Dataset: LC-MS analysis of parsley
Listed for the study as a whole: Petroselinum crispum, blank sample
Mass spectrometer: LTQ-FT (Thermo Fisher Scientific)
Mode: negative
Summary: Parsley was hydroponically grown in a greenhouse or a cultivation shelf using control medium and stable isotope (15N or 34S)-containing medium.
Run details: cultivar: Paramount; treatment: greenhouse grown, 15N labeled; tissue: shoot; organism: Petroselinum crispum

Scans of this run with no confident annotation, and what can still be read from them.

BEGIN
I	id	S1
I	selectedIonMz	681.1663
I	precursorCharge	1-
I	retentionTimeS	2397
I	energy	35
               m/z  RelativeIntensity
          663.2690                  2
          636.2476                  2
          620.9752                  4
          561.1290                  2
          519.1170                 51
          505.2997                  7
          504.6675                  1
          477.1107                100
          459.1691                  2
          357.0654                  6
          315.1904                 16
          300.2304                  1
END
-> Ion C30H33O18-, likely [M-H]- of C30H34O18; structure open. (p = 0.74).
Annotated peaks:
477.1107 C15H25O17-

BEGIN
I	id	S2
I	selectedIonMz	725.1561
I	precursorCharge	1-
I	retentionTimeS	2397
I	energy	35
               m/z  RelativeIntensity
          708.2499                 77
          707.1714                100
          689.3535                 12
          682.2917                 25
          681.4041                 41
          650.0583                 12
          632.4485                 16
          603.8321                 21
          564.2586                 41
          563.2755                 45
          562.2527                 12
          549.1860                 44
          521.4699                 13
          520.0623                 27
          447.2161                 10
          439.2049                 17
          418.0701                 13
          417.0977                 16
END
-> Ion formula probably C31H33O20-. This scan alone may not settle the call. Much of the strong signal is not assigned to this ion.

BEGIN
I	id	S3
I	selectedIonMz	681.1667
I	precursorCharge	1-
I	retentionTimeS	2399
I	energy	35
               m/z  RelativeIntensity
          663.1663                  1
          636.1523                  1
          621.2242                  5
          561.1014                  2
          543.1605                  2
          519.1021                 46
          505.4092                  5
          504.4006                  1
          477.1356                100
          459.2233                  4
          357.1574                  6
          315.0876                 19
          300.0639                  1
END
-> Ion formula probably C30H33O18-. This scan alone may not settle the call.
